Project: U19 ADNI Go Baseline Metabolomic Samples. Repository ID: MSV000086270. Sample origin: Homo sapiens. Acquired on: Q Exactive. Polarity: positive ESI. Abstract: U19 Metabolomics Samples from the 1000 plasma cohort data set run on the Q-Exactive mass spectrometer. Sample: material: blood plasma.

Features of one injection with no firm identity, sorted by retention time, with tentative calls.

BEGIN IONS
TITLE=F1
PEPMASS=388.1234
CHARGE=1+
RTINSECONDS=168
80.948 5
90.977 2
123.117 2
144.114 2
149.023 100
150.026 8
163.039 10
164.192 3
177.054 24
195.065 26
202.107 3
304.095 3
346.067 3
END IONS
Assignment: [M+NH4]+ of C16H18O10; a weak lead is CCOC(=O)c1ccccc1C(=O)OC1OC(C(=O)O)C(O)C(O)C1O or something close to it. Confidence 0.68.
Annotated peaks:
- m/z 195.065 C10H11O4+
- m/z 177.054 C10H9O3+
- m/z 163.039 C9H7O3+
- m/z 149.023 C8H5O3+
Ranked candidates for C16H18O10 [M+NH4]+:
- CCOC(=O)c1ccccc1C(=O)OC1OC(C(=O)O)C(O)C(O)C1O (68%)
- none of these (32%)

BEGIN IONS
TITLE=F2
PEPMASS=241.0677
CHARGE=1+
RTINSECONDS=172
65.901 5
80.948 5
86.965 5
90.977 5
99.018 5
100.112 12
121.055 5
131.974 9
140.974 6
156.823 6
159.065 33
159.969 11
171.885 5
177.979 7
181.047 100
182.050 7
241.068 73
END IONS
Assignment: [M+Na]+ of C9H14O6; a weak lead is triacetin, CC(=O)OCC(COC(C)=O)OC(C)=O or something close to it. Confidence 0.60.
Annotated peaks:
- m/z 241.068 C9H14NaO6+ precursor
- m/z 181.047 C7H10NaO4+ (C2H4O2 lost)
- m/z 159.065 C7H11O4+ (C2H3NaO2 lost)
Ranked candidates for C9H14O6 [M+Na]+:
- triacetin, CC(=O)OCC(COC(C)=O)OC(C)=O (39%)
- dimethyl 3-acetyloxypentanedioate, COC(=O)CC(CC(=O)OC)OC(C)=O (5%)
- none of these (56%)

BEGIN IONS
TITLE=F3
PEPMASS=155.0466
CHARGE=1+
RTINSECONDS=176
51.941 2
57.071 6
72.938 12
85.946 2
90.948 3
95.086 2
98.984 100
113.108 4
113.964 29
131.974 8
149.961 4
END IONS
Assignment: Likely Diethyl hydrogen phosphate, CCOP(=O)(O)OCC (C4H11O4P, [M+H]+). Class: Organic phosphoric acids and derivatives. Confidence 0.89.
Annotated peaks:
- m/z 98.984 H4O4P+ (C4H8 lost)
- m/z 57.071 C4H9+ (H3PO4 lost)
Ranked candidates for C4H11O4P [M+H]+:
- Diethyl hydrogen phosphate, CCOP(=O)(O)OCC (89%)
- none of these (11%)

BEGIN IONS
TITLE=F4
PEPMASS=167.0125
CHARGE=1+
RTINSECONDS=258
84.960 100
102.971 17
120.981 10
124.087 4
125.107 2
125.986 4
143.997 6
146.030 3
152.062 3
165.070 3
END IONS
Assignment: Likely inorganic or metal-containing ion. Confidence 0.80.

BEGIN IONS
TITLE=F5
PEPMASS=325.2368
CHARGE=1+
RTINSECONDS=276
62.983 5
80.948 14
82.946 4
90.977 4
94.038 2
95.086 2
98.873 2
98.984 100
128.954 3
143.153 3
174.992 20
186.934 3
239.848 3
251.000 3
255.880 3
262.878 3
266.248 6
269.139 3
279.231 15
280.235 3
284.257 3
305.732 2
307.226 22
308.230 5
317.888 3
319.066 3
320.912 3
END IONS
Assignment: Losses from the precursor: H2O to 307.226, CH2O2 to 279.231.

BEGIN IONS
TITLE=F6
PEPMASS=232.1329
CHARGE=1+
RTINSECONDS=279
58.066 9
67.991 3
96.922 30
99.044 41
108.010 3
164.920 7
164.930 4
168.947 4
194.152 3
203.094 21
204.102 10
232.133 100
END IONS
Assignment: Likely 7-Diethylamino-4-methylcoumarin, CCN(CC)c1ccc2c(C)cc(=O)oc2c1 (C14H17NO2, [M+H]+). Class: Coumarins and derivatives. Confidence 0.81.
Annotated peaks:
- m/z 232.133 C14H18NO2+ precursor
- m/z 204.102 C12H14NO2+ (C2H4 lost)
- m/z 203.094 C12H13NO2+•
- m/z 99.044 C5H7O2+
- m/z 58.066 C3H8N+
Ranked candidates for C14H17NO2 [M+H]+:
- 7-Diethylamino-4-methylcoumarin, CCN(CC)c1ccc2c(C)cc(=O)oc2c1 (81%)
- none of these (19%)

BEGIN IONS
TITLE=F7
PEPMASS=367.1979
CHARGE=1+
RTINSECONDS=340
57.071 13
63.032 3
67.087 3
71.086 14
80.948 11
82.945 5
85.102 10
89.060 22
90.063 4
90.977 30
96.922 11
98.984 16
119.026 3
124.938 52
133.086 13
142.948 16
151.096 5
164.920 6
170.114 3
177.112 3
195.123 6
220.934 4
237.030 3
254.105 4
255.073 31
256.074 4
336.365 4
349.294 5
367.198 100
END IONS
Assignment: By mass alone: 133.086 C6H13O3+, 89.060 C4H9O2+, 85.102 C6H13+. Often a marker: 133.086 (polyethylene glycol unit), 89.060 (polyethylene glycol unit); isomers are possible.

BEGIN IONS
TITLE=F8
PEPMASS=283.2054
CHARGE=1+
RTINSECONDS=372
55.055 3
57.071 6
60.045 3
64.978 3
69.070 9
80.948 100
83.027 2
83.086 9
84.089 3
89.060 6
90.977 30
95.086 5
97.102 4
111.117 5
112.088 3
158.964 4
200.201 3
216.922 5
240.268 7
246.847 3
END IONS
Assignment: By mass alone: 83.086 C6H11+, 69.070 C5H9+.
